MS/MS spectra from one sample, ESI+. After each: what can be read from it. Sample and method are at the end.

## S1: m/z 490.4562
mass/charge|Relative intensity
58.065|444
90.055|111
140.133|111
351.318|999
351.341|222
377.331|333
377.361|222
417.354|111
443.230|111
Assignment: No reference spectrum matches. No formula scored well. Small ions: 90.055 C3H8NO2+, 58.065 C3H8N+. tR 113 s.

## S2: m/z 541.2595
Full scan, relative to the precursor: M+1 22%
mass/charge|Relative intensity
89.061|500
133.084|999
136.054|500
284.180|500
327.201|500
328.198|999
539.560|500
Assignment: The ion is C22H46KO12+. This ion alone may not settle the call. tR 118 s.

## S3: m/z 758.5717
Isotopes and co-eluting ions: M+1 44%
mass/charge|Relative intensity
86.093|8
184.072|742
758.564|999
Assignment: [M+H]+ of PC 34:2, C42H80NO8P. A better scan would help confirm this. tR 118 s.

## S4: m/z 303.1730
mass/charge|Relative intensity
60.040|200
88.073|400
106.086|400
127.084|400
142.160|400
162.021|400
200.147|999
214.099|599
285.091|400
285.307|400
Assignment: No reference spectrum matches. No formula scored well. Small ions: 142.160 C9H20N+, 106.086 C4H12NO2+. The spectrum may be mixed. tR 115 s.

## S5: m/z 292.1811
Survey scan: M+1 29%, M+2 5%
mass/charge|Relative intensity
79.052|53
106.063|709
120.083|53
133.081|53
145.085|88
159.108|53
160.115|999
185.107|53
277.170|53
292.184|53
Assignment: Tentative composition C19H22N3+. A better scan would help confirm this. Much of the strong signal is not assigned to this ion. tR 123 s.

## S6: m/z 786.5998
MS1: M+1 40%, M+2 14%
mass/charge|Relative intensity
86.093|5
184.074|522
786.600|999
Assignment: The ion is C44H85NO8P+. Likely class: Glycerophospholipids. tR 114 s.

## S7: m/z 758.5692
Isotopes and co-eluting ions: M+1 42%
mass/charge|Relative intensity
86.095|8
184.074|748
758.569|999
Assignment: [M+H]+ of PC 34:2, C42H80NO8P. A better scan would help confirm this. tR 119 s.

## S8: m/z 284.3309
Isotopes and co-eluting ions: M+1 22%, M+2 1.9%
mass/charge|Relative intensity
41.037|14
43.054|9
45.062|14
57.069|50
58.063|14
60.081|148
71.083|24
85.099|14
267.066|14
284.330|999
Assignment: Tentatively cetrimonium, CCCCCCCCCCCCCCCC[N+](C)(C)C or a related isomer (C19H42N, [M]+). Likely class: Organonitrogen compounds. A better scan would help confirm this. tR 113 s.
Chance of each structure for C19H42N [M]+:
  cetrimonium, CCCCCCCCCCCCCCCC[N+](C)(C)C, p=55%
  something else, p=45%

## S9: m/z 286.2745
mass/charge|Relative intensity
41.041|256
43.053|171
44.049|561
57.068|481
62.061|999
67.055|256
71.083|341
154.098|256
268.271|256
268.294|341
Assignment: Tentatively Pentadecanoyl Ethanolamide, CCCCCCCCCCCCCCC(=O)NCCO or a related isomer (C17H35NO2, [M+H]+). The spectrum may be mixed. tR 112 s.

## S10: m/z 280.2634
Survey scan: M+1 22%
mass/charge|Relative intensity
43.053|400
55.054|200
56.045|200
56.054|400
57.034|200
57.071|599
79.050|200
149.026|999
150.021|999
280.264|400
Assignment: The ion is C18H34NO+. A better scan would help confirm this. Much of the strong signal is not assigned to this ion. tR 111 s.

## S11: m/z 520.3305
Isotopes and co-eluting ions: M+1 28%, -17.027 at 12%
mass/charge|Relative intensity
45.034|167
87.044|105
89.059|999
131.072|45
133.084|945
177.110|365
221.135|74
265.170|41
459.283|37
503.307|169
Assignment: Tentatively undecaethylene glycol, OCCOCCOCCOCCOCCOCCOCCOCCOCCOCCOCCO (C22H46O12, [M+NH4]+). Likely class: Organooxygen compounds. tR 116 s.
Chance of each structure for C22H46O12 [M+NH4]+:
  undecaethylene glycol, OCCOCCOCCOCCOCCOCCOCCOCCOCCOCCOCCO, p=66%
  something else, p=34%

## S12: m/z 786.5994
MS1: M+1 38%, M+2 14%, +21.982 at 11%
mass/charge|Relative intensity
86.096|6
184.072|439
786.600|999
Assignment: The ion is C44H85NO8P+. Likely class: Glycerophospholipids. tR 112 s.

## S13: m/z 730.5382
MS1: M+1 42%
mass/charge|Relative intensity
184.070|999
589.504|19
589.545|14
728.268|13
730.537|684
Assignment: The ion is C40H77NO8P+. A better scan would help confirm this. tR 123 s.

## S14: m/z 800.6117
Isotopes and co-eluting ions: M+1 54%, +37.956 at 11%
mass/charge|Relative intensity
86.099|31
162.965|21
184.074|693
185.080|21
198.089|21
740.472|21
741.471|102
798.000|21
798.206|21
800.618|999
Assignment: Tentative composition C45H87NO8P+. Likely class: Glycerophospholipids. tR 115 s.

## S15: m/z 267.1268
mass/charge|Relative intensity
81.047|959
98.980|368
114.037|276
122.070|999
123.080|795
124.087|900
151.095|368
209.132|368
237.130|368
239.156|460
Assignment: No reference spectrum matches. No formula scored well. tR 120 s.

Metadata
Organism: Homo sapiens
Acquired on: ABI Sciex 6600 TripleTOF
Sample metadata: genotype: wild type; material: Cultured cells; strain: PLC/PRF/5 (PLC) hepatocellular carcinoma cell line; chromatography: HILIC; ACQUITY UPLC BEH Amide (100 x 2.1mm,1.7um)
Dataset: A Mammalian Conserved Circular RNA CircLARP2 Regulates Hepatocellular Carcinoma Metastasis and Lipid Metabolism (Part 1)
